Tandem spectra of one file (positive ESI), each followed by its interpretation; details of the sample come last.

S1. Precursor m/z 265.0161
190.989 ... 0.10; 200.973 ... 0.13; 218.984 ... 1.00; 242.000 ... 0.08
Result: Reads as metal adduct ion. RT 0.6 min.

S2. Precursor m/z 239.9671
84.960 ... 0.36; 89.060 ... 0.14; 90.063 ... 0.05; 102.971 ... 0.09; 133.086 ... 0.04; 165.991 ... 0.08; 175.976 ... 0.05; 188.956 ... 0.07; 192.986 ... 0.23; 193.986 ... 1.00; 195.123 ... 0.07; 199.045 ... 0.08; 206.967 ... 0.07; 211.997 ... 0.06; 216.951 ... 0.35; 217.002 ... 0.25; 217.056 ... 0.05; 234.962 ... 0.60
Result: Reads as inorganic or metal-containing ion. RT 0.6 min.

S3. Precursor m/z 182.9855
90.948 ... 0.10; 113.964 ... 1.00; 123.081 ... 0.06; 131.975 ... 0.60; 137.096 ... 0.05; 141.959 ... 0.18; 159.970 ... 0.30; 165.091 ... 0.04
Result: Probably not a sample metabolite as such: iron adduct ion, FeC5H7N2O2+. A better scan would help confirm this. RT 0.5 min.

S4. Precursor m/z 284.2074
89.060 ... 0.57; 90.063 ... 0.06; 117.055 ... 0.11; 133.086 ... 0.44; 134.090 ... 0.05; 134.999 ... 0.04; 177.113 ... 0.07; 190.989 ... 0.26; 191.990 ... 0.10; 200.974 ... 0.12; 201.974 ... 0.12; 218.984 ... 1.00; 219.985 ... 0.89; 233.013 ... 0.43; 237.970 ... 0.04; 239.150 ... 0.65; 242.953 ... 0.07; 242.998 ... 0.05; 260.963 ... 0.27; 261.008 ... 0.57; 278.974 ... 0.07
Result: Ion formula C12H30NO6+; adduct and structure open. A better scan would help confirm this. Some main peaks are unassigned, so the spectrum may be mixed. RT 0.6 min.

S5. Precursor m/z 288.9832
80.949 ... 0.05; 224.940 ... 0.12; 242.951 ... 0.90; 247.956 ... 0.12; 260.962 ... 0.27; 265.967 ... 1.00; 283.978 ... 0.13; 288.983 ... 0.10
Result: Reads as inorganic or metal-containing ion. RT 0.6 min.

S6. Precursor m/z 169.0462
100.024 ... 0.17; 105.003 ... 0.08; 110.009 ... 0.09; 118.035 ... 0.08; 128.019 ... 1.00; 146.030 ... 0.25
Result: Probably not a sample metabolite as such: magnesium adduct ion, MgC5H9N2O3+. RT 0.6 min.

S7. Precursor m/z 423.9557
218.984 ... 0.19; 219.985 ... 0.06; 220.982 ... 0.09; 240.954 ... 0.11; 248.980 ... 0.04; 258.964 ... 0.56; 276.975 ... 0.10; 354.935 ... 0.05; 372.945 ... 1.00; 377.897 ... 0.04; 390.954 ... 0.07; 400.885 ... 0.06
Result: Reads as inorganic or metal-containing ion. RT 0.6 min.

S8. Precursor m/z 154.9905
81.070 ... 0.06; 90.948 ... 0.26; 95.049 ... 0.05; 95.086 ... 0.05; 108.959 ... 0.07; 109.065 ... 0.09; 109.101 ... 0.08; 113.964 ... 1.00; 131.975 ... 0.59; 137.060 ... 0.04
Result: Probably not a sample metabolite as such: iron adduct ion, FeC4H7N2O+. RT 0.5 min.

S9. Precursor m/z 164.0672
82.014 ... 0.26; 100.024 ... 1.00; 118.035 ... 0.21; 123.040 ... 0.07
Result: Probably not a sample metabolite as such: magnesium adduct ion, MgC6H10N3O+. RT 0.6 min.

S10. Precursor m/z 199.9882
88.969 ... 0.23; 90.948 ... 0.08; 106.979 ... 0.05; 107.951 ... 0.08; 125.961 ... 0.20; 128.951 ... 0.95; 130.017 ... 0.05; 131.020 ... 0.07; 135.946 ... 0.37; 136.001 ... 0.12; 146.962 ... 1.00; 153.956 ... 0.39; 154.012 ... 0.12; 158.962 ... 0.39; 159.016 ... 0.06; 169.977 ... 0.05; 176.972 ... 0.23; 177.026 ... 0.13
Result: Reads as inorganic or metal-containing ion. RT 0.6 min.

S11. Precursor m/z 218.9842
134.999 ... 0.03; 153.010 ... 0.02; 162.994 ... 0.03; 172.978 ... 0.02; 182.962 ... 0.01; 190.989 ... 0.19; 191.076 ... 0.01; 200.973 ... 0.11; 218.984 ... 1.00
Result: Reads as inorganic or metal-containing ion. A better scan would help confirm this. RT 0.6 min.

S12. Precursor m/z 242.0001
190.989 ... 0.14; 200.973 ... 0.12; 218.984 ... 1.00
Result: Reads as inorganic or metal-containing ion. RT 0.6 min.

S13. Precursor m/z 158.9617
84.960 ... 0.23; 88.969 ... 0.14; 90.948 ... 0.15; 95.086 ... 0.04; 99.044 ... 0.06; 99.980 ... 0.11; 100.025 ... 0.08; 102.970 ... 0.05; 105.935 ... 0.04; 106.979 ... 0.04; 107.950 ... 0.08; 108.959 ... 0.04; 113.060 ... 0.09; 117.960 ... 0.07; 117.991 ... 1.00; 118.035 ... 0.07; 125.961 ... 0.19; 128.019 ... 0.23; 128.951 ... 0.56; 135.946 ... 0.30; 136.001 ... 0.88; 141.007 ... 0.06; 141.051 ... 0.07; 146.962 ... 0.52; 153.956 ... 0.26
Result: Reads as inorganic or metal-containing ion. RT 0.5 min.

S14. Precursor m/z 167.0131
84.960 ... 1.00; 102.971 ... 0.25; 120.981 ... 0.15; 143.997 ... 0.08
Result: Reads as inorganic or metal-containing ion. RT 0.5 min.

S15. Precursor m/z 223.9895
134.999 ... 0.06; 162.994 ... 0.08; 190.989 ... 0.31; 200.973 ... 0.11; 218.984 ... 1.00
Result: Reads as metal adduct ion. RT 0.6 min.

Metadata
Source given for the study: environmental samples
Instrument: Q Exactive
Material: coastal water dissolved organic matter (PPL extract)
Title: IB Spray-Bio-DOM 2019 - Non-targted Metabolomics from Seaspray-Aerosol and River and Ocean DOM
